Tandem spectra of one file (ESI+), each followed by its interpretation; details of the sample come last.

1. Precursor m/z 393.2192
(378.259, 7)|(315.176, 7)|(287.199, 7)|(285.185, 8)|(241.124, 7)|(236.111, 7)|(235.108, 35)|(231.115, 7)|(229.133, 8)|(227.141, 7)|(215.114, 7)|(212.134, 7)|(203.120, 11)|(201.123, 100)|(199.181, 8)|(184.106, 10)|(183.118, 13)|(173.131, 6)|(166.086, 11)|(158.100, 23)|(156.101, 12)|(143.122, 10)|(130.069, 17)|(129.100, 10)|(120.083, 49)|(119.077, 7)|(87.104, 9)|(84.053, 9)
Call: Formula candidates: C21H33N2O3S+ 0.17. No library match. It comes off at 3.6 min.

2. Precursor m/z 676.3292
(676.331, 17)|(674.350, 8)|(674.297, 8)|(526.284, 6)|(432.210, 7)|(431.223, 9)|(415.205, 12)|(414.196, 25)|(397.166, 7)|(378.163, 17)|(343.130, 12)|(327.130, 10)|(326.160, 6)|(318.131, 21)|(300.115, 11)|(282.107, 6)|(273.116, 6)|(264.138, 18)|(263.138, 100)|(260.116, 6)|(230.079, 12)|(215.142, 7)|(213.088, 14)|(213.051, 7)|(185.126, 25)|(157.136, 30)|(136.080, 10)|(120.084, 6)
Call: C31H46N7O10+; most likely C31H45N7O10 as [M+H]+. No structure assigned. A better scan would help confirm this. Estimated probability 0.87. It comes off at 3.6 min.
Fragment ions: 676.331 = C31H46N7O10+ (precursor) | 300.115 = C7H18N5O8+ | 264.138 = C18H18NO+ | 263.138 = C14H19N2O3+ | 215.142 = C15H19O+

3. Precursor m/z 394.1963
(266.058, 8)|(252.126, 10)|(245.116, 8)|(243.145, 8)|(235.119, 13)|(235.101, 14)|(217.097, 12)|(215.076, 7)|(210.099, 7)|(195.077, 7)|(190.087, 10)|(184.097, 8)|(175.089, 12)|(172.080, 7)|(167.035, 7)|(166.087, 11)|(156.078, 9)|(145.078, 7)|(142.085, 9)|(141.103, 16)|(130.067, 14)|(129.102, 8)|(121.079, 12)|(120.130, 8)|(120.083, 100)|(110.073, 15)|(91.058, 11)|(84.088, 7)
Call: The ion is C19H28N3O6+. A better scan would help confirm this. Much of the strong signal is not assigned to this ion. It comes off at 3.6 min.

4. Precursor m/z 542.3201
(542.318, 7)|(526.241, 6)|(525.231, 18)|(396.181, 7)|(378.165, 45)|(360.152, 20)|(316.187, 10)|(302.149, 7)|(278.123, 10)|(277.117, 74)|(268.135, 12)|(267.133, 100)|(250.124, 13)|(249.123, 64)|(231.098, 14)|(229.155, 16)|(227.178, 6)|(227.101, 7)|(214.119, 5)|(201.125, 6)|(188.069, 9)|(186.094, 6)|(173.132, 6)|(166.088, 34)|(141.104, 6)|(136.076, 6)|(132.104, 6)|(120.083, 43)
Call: By mass alone: 173.132 C13H17+, 136.076 C8H10NO+. Formula: undetermined. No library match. It comes off at 3.6 min.

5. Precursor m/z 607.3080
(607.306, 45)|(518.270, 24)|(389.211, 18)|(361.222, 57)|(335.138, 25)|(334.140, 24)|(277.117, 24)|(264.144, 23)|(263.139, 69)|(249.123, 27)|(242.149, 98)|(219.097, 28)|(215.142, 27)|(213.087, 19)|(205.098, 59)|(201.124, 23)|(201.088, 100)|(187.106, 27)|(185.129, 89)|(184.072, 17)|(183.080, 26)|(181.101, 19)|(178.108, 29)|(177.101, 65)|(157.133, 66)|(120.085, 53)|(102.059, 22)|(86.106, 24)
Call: C28H43N6O9+; most likely C28H42N6O9 as [M+H]+. No structure assigned. Estimated probability 0.74. It comes off at 3.6 min.
Fragment ions: 607.306 = C28H43N6O9+ (precursor) | 334.140 = C16H20N3O5+ | 263.139 = C14H19N2O3+ | 249.123 = C13H17N2O3+ | 242.149 = C11H20N3O3+ | 215.142 = C15H19O+ | 205.098 = C11H13N2O2+ | 201.124 = C9H17N2O3+ | 185.129 = C9H17N2O2+ | 183.080 = C13H11O+ | 181.101 = C14H13+ | 178.108 = C8H12N5+ | 177.101 = C10H13N2O+ | 157.133 = C8H17N2O+

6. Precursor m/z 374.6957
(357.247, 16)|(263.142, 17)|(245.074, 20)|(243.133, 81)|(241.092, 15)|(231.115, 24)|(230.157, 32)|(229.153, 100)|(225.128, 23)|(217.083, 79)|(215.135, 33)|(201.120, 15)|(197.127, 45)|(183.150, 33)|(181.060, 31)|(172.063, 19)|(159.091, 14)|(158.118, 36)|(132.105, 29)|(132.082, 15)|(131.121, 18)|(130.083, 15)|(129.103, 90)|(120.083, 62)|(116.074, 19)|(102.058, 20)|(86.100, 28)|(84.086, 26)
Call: By mass alone: 158.118 C8H16NO2+. Formula: undetermined. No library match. It comes off at 3.4 min.

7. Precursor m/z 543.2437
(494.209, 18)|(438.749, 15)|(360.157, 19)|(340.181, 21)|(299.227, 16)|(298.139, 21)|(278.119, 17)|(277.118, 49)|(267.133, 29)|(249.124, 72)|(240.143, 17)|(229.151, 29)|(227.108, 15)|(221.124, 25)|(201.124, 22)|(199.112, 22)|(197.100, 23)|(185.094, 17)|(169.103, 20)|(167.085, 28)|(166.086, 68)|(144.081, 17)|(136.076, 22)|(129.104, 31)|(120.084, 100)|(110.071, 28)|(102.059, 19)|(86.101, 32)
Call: Ion formula probably C27H35N4O8+. Estimated probability 0.57. It comes off at 3.6 min.
Fragment ions: 298.139 = C13H20N3O5+ | 277.118 = C14H17N2O4+ | 267.133 = C13H19N2O4+ | 249.124 = C13H17N2O3+ | 240.143 = C9H22NO6+ | 221.124 = C7H17N4O4+ | 201.124 = C9H17N2O3+ | 199.112 = C14H15O+ | 197.100 = C7H17O6+ | 167.085 = C13H11+ | 166.086 = C9H12NO2+ | 144.081 = C10H10N+ | 136.076 = C8H10NO+ | 110.071 = C5H8N3+

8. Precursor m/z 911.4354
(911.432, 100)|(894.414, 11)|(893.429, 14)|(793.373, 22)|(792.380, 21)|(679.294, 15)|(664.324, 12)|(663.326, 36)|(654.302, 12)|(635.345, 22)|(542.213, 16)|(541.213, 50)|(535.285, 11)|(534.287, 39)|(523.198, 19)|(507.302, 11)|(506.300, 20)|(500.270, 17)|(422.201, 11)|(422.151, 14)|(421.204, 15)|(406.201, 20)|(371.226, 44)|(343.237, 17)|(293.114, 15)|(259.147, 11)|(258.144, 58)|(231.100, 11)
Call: Neutral losses: NH3 to 894.414, H2O to 893.429. Formula: undetermined. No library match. It comes off at 3.4 min.

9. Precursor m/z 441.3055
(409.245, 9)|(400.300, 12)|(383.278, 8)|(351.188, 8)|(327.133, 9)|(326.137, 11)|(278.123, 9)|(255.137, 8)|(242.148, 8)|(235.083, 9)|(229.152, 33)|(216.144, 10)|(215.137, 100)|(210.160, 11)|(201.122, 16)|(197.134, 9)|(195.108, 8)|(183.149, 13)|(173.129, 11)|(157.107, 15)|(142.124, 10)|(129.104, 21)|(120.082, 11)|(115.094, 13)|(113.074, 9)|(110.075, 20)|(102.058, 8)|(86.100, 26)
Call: Ion formula probably C22H41N4O5+. A better scan would help confirm this. Estimated probability 0.72. It comes off at 3.5 min.
Fragment ions: 242.148 = C11H20N3O3+ (C11H21NO2 lost) | 235.083 = C10H11N4O3+ | 229.152 = C11H21N2O3+ | 215.137 = C10H19N2O3+ | 210.160 = C11H20N3O+ | 201.122 = C9H17N2O3+ | 195.108 = C5H15N4O4+ | 183.149 = C10H19N2O+ | 173.129 = C8H17N2O2+ | 157.107 = C6H13N4O+

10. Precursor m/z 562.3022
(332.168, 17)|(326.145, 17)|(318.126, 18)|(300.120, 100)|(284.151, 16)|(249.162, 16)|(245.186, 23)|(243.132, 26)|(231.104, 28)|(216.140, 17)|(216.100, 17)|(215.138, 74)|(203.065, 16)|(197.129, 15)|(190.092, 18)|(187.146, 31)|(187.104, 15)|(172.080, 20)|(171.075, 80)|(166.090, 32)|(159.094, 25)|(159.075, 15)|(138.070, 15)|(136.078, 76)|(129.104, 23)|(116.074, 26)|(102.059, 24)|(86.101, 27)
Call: Ion formula probably C24H44N5O10+. A better scan would help confirm this. Estimated probability 0.63. It comes off at 3.3 min.
Fragment ions: 249.162 = C19H21+ | 245.186 = C12H25N2O3+ | 215.138 = C10H19N2O3+ | 203.065 = C7H11N2O5+ | 197.129 = C10H17N2O2+ | 190.092 = C5H12N5O3+ | 171.075 = C7H11N2O3+

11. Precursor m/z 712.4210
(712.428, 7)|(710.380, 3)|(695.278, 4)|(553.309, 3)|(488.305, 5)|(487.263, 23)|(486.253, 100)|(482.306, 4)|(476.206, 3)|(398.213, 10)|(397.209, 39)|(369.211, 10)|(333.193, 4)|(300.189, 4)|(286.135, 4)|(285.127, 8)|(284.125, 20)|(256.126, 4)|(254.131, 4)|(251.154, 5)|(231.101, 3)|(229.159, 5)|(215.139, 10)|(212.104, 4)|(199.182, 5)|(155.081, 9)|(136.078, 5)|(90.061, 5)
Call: C33H58N7O10+; most likely C33H57N7O10 as [M+H]+. No structure assigned. Estimated probability 0.88. It comes off at 3.5 min.
Fragment ions: 712.428 = C33H58N7O10+ (precursor) | 487.263 = C23H39N2O9+ | 251.154 = C17H19N2+ | 229.159 = C16H21O+ | 215.139 = C10H19N2O3+ | 155.081 = C7H11N2O2+

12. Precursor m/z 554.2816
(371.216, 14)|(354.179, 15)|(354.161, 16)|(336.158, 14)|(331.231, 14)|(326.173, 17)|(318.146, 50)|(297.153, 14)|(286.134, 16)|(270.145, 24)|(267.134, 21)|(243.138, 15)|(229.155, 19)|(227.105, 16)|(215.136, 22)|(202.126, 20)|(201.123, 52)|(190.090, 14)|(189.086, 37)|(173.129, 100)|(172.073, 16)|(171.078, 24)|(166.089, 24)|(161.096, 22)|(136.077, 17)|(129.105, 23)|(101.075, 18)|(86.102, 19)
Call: Ion formula probably C25H40N5O9+. A better scan would help confirm this. Estimated probability 0.75. It comes off at 3.3 min.
Fragment ions: 371.216 = C18H31N2O6+ (C7H9N3O3 lost) | 354.161 = C11H24N5O8+ | 331.231 = C15H31N4O4+ | 326.173 = C20H24NO3+ | 318.146 = C16H20N3O4+ | 270.145 = C12H20N3O4+ | 267.134 = C13H19N2O4+ | 243.138 = C16H19O2+ | 229.155 = C11H21N2O3+ | 227.105 = C15H15O2+ | 201.123 = C9H17N2O3+ | 189.086 = C7H13N2O4+ | 173.129 = C8H17N2O2+ | 161.096 = C11H13O+
Candidates for C25H39N5O9 [M+H]+, with the chance of each: CC(C)CC(NC(=O)C(NC(=O)C(Cc1ccc(O)cc1)NC(=O)C(N)CO)C(C)O)C(=O)NC(C)C(=O)O, p=0.04 | CC(C)C(NC(=O)C(NC(=O)C(N)CO)C(C)O)C(=O)NC(C(=O)NC(Cc1ccccc1)C(=O)O)C(C)O (in silico), p=0.04 | CC(C)CC(NC(=O)C(CO)NC(=O)C(N)Cc1ccccc1)C(=O)NC(CO)C(=O)NC(C(=O)O)C(C)O, p=0.03 | none of these, p=0.89

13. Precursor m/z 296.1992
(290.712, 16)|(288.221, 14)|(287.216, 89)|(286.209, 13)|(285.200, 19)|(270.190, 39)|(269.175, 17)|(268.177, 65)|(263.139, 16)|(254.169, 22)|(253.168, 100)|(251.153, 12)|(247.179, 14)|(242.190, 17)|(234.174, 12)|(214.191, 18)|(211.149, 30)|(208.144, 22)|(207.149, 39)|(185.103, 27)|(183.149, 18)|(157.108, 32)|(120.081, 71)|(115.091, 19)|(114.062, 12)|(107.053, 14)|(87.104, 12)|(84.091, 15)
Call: By mass alone: 120.081 C8H10N+. Formula: undetermined. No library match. It comes off at 3.6 min.

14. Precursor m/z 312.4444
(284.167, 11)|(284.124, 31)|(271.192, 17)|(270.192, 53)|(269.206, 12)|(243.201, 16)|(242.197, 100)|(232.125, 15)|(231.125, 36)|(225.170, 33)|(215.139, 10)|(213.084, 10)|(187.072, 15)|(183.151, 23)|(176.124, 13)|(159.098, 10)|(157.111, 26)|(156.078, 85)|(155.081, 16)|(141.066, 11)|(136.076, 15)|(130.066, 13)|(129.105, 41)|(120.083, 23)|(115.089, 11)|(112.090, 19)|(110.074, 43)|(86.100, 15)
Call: Formula: undetermined. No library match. It comes off at 3.4 min.

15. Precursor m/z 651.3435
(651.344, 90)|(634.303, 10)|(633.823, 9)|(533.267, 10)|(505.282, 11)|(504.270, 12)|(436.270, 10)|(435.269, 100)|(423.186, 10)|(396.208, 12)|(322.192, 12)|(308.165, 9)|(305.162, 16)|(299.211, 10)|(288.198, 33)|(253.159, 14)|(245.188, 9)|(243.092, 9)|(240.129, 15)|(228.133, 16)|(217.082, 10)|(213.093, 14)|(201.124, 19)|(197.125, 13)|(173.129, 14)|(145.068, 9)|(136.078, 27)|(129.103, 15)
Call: C29H47N8O9+; most likely C29H46N8O9 as [M+H]+. No structure assigned. A better scan would help confirm this. Estimated probability 0.78. It comes off at 3.3 min.
Fragment ions: 651.344 = C29H47N8O9+ (precursor) | 423.186 = C19H27N4O7+ | 322.192 = C20H24N3O+ | 299.211 = C19H27N2O+ | 253.159 = C18H21O+ | 240.129 = C6H18N5O5+ | 228.133 = C10H18N3O3+ | 201.124 = C9H17N2O3+ | 173.129 = C8H17N2O2+ | 129.103 = C6H13N2O+

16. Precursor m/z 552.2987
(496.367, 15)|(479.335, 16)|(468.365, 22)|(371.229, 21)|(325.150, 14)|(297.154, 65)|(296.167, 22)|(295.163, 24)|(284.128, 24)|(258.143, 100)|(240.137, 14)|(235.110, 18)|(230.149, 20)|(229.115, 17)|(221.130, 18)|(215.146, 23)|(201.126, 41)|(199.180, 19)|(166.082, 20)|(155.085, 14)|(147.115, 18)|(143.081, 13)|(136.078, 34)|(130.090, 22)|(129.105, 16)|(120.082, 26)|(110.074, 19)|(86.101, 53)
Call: Ion formula probably C26H42N5O8+. A better scan would help confirm this. Estimated probability 0.72. It comes off at 3.5 min.
Fragment ions: 325.150 = C14H21N4O5+ | 284.128 = C17H18NO3+ | 258.143 = C11H20N3O4+ | 240.137 = C16H18NO+ | 230.149 = C10H20N3O3+ | 229.115 = C5H17N4O6+ | 221.130 = C12H17N2O2+ | 199.180 = C11H23N2O+ | 166.082 = C4H12N3O4+ | 155.085 = C12H11+ | 147.115 = C11H15+ | 143.081 = C6H11N2O2+

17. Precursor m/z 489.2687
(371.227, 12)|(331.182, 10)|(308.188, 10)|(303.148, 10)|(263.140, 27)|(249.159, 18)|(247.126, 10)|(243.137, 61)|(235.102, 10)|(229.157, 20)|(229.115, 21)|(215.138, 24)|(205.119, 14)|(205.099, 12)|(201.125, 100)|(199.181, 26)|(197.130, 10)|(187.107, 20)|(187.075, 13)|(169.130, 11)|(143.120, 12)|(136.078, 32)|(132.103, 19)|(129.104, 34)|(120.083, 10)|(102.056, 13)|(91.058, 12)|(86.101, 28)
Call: Ion formula probably C25H37N4O6+. Another ion of the same compound would help confirm this. Estimated probability 0.68. It comes off at 3.5 min.
Fragment ions: 371.227 = C17H31N4O5+ (C8H6O lost) | 331.182 = C22H23N2O+ (C3H14N2O5 lost) | 249.159 = C14H21N2O2+ | 247.126 = C10H19N2O5+ | 243.137 = C16H19O2+ | 235.102 = C7H15N4O5+ | 229.115 = C5H17N4O6+ | 215.138 = C10H19N2O3+ | 205.119 = C8H17N2O4+ | 205.099 = C16H13+ | 199.181 = C11H23N2O+ | 187.107 = C8H15N2O3+ | 187.075 = C12H11O2+ | 132.103 = C6H14NO2+ | 102.056 = C4H8NO2+

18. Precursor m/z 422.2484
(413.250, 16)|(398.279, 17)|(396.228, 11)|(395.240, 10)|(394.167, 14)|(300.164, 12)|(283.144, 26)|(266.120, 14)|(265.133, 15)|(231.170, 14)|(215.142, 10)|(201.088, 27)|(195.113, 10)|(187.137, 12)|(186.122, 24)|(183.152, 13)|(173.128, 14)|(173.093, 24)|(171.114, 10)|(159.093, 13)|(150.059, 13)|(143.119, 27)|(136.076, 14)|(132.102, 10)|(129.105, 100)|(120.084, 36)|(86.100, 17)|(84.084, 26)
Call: Ion formula probably C18H36N3O8+. The call may need more than this one scan. Much of the strong signal is not assigned to this ion. It comes off at 3.3 min.

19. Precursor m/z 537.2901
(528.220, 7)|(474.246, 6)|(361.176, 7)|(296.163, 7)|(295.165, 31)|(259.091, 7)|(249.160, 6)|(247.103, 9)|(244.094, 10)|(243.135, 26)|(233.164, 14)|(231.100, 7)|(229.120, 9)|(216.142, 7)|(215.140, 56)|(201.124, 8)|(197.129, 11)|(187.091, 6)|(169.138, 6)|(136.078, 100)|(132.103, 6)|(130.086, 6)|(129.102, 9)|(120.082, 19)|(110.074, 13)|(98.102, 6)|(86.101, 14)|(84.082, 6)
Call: C26H41N4O8+; most likely C26H40N4O8 as [M+H]+. No structure assigned. Estimated probability 0.95. It comes off at 3.7 min.
Fragment ions: 296.163 = C19H22NO2+ | 295.165 = C15H23N2O4+ | 259.091 = C10H15N2O6+ | 249.160 = C14H21N2O2+ | 247.103 = C8H15N4O5+ | 243.135 = C11H19N2O4+ | 233.164 = C14H21N2O+ | 231.100 = C14H15O3+ | 215.140 = C10H19N2O3+ | 201.124 = C9H17N2O3+ | 197.129 = C10H17N2O2+ | 132.103 = C6H14NO2+ | 130.086 = C6H12NO2+ | 129.102 = C6H13N2O+ | 84.082 = C5H10N+

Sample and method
Source: Homo sapiens
Instrument: maXis
Preparation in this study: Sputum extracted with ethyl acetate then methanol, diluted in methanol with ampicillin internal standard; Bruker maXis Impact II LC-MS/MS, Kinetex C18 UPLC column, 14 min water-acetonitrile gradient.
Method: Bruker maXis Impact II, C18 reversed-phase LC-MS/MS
Clinical group: cystic fibrosis
Extract: ethyl acetate and methanol
Material: sputum
Title: Longitudinal CF Sputum Samples
Repository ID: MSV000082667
